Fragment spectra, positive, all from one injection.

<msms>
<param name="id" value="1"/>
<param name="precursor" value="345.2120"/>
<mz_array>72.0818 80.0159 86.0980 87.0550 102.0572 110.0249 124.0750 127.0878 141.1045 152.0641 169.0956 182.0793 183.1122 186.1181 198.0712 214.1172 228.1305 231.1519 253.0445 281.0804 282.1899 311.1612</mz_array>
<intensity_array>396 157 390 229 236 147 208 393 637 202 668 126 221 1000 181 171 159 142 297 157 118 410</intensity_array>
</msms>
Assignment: Composition C15H29N4O5+; not identified further. A better scan would help confirm this. Some main peaks are unassigned, so the spectrum may be mixed. RT = 5.7 min

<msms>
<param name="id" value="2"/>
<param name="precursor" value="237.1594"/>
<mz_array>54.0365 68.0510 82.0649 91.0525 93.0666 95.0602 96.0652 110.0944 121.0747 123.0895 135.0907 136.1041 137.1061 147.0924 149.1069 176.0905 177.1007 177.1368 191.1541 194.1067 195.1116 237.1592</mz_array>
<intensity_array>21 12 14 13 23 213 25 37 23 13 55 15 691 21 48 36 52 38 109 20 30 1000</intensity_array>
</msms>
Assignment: Composition C13H21N2O2+; not identified further. A better scan would help confirm this. RT = 5.8 min

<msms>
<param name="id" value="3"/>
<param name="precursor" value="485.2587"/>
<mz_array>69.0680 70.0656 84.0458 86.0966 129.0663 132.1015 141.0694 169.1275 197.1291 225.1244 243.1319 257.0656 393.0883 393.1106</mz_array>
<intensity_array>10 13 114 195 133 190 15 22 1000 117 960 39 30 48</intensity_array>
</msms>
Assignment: Tentative composition C22H37N4O8+. Likely class: Carboxylic acids and derivatives. Confidence 0.90. RT = 5.8 min.
Fragment ions: m/z 86.0966 C5H12N+; m/z 129.0663 C5H9N2O2+; m/z 132.1015 C6H14NO2+; m/z 197.1291 C10H17N2O2+; m/z 225.1244 C11H17N2O3+; m/z 243.1319 C6H19N4O6+

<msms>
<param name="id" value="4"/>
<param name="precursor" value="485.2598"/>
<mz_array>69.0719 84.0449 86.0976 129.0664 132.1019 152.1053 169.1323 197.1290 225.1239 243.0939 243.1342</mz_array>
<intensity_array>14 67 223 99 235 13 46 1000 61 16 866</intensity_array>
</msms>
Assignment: Tentative composition C22H37N4O8+. Likely class: Carboxylic acids and derivatives. Confidence 0.90. RT = 5.8 min.
Fragment ions: m/z 84.0449 C4H6NO+; m/z 86.0976 C5H12N+; m/z 129.0664 C5H9N2O2+; m/z 132.1019 C6H14NO2+; m/z 197.1290 C10H17N2O2+; m/z 225.1239 C11H17N2O3+; m/z 243.1342 C11H19N2O4+

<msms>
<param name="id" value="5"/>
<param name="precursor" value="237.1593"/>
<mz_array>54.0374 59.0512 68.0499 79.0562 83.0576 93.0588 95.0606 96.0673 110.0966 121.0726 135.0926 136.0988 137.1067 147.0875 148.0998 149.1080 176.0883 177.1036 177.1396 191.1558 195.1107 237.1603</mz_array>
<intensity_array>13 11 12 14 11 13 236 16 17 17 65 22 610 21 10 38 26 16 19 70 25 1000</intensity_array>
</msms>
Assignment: Tentative composition C13H21N2O2+. Confidence 0.73. RT = 5.8 min.
Chance of each structure for C13H20N2O2 [M+H]+: CCCC(C(=O)O)n1c(C)nc2c1CCCC2 (6%); Cc1nc2c(n1C(C(=O)O)C(C)C)CCCC2 (4%); something else (90%)
Fragment ions: m/z 95.0606 C5H7N2+; m/z 135.0926 C8H11N2+; m/z 137.1067 C8H13N2+; m/z 149.1080 C9H13N2+; m/z 191.1558 C12H19N2+; m/z 237.1603 C13H21N2O2+ precursor

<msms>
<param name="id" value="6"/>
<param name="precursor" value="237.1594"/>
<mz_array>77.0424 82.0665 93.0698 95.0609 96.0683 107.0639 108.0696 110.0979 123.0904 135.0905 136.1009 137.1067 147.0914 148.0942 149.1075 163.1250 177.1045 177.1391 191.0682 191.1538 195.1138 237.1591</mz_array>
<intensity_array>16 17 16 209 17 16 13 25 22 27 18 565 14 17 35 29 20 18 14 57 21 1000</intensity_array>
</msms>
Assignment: Tentative composition C13H21N2O2+. Confidence 0.73. RT = 5.7 min.
Chance of each structure for C13H20N2O2 [M+H]+: CCCC(C(=O)O)n1c(C)nc2c1CCCC2 (6%); Cc1nc2c(n1C(C(=O)O)C(C)C)CCCC2 (4%); something else (90%)
Fragment ions: m/z 95.0609 C5H7N2+; m/z 137.1067 C8H13N2+; m/z 149.1075 C9H13N2+; m/z 191.1538 C12H19N2+; m/z 237.1591 C13H21N2O2+ precursor

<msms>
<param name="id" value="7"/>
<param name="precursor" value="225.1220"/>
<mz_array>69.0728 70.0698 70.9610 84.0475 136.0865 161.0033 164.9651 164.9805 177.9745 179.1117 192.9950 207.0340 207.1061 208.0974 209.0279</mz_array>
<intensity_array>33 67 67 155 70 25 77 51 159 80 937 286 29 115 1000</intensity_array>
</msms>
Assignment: Tentative composition C11H17N2O3+. This ion alone may not settle the call. Some main peaks are unassigned, so the spectrum may be mixed. RT = 5.8 min

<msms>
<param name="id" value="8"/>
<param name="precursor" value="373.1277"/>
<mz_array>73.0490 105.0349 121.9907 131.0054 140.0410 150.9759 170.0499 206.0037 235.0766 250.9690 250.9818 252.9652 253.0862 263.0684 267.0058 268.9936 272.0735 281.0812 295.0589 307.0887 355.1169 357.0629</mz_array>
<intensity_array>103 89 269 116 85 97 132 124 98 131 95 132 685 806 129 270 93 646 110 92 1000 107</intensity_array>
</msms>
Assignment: Ion C20H21O7+, likely [M+H]+ of C20H20O7; structure open. Confidence 0.72. RT = 5.7 min.
Fragment ions: m/z 235.0766 C16H11O2+; m/z 253.0862 C16H13O3+; m/z 281.0812 C17H13O4+; m/z 295.0589 C17H11O5+; m/z 355.1169 C20H19O6+

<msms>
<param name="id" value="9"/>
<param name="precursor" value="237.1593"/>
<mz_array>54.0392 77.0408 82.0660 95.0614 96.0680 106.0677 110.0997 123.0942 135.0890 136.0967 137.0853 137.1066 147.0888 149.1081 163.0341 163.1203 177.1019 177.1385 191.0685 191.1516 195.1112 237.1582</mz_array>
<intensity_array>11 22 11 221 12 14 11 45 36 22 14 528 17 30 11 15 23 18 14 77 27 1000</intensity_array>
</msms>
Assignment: Formula candidates: C13H21N2O2+ (46% of fragment height). Top candidate: [M+H]+ of C13H20N2O2. If C13H21N2O2+: assigned ions: 177.1019 C10H13N2O+, 149.1081 C9H13N2+, 137.1066 C8H13N2+, 95.0614 C5H7N2+. RT = 5.7 min

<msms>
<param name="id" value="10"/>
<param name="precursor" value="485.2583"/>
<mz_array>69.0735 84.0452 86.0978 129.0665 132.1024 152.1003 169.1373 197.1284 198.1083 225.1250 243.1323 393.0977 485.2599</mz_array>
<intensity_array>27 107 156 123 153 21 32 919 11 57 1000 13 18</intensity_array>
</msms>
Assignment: Tentative composition C22H37N4O8+. Likely class: Carboxylic acids and derivatives. Confidence 0.90. RT = 5.7 min.
Fragment ions: m/z 84.0452 C4H6NO+; m/z 129.0665 C5H9N2O2+; m/z 132.1024 C6H14NO2+; m/z 197.1284 C10H17N2O2+; m/z 225.1250 C11H17N2O3+; m/z 485.2599 C22H37N4O8+ precursor

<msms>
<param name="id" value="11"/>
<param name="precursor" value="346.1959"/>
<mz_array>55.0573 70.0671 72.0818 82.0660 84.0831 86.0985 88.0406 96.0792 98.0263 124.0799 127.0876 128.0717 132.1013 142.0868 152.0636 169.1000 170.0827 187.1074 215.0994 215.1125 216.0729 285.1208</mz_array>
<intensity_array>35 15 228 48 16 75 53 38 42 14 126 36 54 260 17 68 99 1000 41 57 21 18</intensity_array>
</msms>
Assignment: Tentatively Asp-Val-Leu, CC(C)CC(NC(=O)C(NC(=O)C(N)CC(=O)O)C(C)C)C(=O)O or a related isomer (C15H27N3O6, [M+H]+). Likely class: Polypeptides. Confidence 0.51. RT = 5.8 min.
Chance of each structure for C15H27N3O6 [M+H]+: Asp-Val-Leu, CC(C)CC(NC(=O)C(NC(=O)C(N)CC(=O)O)C(C)C)C(=O)O (13%); Asp-Val-Ile, CCC(C)C(NC(=O)C(NC(=O)C(N)CC(=O)O)C(C)C)C(=O)O (8%); something else (79%)
Fragment ions: m/z 72.0818 C4H10N+; m/z 82.0660 C5H8N+; m/z 127.0876 C6H11N2O+; m/z 132.1013 C6H14NO2+; m/z 142.0868 C7H12NO2+; m/z 187.1074 C8H15N2O3+

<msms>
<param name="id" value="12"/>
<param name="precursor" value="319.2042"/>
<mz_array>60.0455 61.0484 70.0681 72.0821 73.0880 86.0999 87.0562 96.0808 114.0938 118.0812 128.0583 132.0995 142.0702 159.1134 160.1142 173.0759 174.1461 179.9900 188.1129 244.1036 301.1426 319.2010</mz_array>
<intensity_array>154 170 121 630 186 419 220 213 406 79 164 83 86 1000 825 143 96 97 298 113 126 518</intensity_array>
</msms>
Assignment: Fragments with one fitting formula: 96.0808 C6H10N+, 87.0562 C3H7N2O+, 60.0455 C2H6NO+. RT = 5.8 min

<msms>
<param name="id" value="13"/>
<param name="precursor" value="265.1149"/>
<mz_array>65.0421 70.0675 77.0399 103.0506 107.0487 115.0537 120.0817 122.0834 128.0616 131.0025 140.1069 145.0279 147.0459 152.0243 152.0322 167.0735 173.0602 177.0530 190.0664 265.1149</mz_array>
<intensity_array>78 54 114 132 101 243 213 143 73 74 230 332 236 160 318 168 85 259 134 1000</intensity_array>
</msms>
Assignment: Fragments with one fitting formula: 120.0817 C8H10N+. Possible markers: 120.0817 (phenylalanine immonium). RT = 5.8 min

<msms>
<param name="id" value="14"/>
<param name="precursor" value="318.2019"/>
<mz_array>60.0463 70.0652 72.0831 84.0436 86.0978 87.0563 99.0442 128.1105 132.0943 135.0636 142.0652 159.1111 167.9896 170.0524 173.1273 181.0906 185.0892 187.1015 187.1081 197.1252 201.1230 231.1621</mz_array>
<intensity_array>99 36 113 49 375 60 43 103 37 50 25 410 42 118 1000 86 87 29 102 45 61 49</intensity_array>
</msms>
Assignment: Composition C14H28N3O5+; not identified further. A better scan would help confirm this. RT = 5.7 min

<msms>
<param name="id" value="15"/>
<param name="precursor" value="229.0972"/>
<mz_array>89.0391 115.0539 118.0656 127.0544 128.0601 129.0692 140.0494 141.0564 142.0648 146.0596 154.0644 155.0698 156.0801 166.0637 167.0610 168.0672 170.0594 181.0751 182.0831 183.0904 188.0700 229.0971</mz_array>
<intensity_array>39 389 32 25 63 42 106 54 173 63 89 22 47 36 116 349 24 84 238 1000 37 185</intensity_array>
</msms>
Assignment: Ion C13H13N2O2+, likely [M+H]+ of C13H12N2O2; structure open. RT = 5.9 min

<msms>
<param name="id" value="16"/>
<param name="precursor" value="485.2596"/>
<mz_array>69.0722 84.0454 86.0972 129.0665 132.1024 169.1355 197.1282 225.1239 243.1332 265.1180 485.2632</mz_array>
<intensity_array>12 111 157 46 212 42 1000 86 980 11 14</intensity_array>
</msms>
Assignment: Tentative composition C22H37N4O8+. Likely class: Carboxylic acids and derivatives. Confidence 0.90. RT = 5.7 min.
Fragment ions: m/z 84.0454 C4H6NO+; m/z 86.0972 C5H12N+; m/z 129.0665 C5H9N2O2+; m/z 132.1024 C6H14NO2+; m/z 197.1282 C10H17N2O2+; m/z 225.1239 C11H17N2O3+; m/z 243.1332 C11H19N2O4+; m/z 485.2632 C22H37N4O8+ precursor

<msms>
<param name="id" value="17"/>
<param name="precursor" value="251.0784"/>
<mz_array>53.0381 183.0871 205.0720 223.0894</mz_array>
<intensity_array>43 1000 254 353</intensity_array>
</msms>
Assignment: Composition C13H12N2NaO2+; not identified further. This ion alone may not settle the call. Some main peaks are unassigned, so the spectrum may be mixed. RT = 5.8 min

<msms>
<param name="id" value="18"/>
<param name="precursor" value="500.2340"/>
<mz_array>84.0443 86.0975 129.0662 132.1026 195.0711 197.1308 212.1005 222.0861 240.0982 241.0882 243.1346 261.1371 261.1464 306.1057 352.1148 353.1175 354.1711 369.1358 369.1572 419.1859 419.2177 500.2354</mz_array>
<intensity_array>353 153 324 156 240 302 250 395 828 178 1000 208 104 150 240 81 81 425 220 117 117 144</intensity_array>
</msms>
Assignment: Tentative composition C21H34N5O9+. Confidence 0.55. RT = 5.7 min.
Fragment ions: m/z 84.0443 C4H6NO+; m/z 86.0975 C5H12N+; m/z 129.0662 C5H9N2O2+; m/z 132.1026 C6H14NO2+; m/z 240.0982 C10H14N3O4+; m/z 241.0882 C18H11N+•; m/z 243.1346 C11H19N2O4+; m/z 261.1371 C15H19NO3+•; m/z 261.1464 C11H21N2O5+; m/z 306.1057 C9H16N5O7+; m/z 352.1148 C15H18N3O7+; m/z 500.2354 C21H34N5O9+ precursor

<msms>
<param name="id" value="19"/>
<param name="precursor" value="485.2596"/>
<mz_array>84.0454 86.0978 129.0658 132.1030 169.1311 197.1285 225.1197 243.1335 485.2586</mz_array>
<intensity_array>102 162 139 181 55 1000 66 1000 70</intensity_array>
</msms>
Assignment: Tentative composition C22H37N4O8+. Likely class: Carboxylic acids and derivatives. Confidence 0.90. RT = 5.8 min.
Fragment ions: m/z 84.0454 C4H6NO+; m/z 129.0658 C5H9N2O2+; m/z 132.1030 C6H14NO2+; m/z 197.1285 C10H17N2O2+; m/z 225.1197 C6H17N4O5+; m/z 243.1335 C11H19N2O4+; m/z 485.2586 C22H37N4O8+ precursor

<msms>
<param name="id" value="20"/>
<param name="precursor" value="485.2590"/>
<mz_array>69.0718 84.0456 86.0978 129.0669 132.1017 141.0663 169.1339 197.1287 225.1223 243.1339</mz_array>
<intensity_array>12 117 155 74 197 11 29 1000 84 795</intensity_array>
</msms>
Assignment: Tentative composition C22H37N4O8+. Likely class: Carboxylic acids and derivatives. Confidence 0.90. RT = 5.8 min.
Fragment ions: m/z 84.0456 C4H6NO+; m/z 129.0669 C5H9N2O2+; m/z 132.1017 C6H14NO2+; m/z 197.1287 C10H17N2O2+; m/z 225.1223 C11H17N2O3+; m/z 243.1339 C11H19N2O4+

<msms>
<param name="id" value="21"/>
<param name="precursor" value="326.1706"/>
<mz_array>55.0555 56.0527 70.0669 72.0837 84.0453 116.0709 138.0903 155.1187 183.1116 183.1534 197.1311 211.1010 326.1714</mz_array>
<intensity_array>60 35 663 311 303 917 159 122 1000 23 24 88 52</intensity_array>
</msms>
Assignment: Tentative composition C15H24N3O5+. This spectrum alone may not be enough to confirm it. RT = 5.7 min

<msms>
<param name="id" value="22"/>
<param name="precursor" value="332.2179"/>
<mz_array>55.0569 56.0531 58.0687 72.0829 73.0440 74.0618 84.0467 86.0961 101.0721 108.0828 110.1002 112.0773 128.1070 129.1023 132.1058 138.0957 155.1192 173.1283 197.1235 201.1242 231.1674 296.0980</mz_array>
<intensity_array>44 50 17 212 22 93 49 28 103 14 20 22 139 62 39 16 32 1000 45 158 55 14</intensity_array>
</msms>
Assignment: Tentative composition C15H30N3O5+. A better scan would help confirm this. Confidence 0.82. RT = 5.7 min.
Chance of each structure for C15H29N3O5 [M+H]+: Thr-Ile-Val, CCC(C)C(NC(=O)C(N)C(C)O)C(=O)NC(C(=O)O)C(C)C (10%); Thr-Leu-Val, CC(C)CC(NC(=O)C(N)C(C)O)C(=O)NC(C(=O)O)C(C)C (6%); Leu-Thr-Val, CC(C)CC(N)C(=O)NC(C(=O)NC(C(=O)O)C(C)C)C(C)O (4%); something else (80%)
Fragment ions: m/z 101.0721 C4H9N2O+; m/z 128.1070 C7H14NO+; m/z 129.1023 C6H13N2O+; m/z 173.1283 C8H17N2O2+; m/z 201.1242 C9H17N2O3+

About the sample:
Source given for the study: vinegar
Mass spectrometer: Agilent 5977B,  TripleTOF5600
Material: commercial vinegar
Study: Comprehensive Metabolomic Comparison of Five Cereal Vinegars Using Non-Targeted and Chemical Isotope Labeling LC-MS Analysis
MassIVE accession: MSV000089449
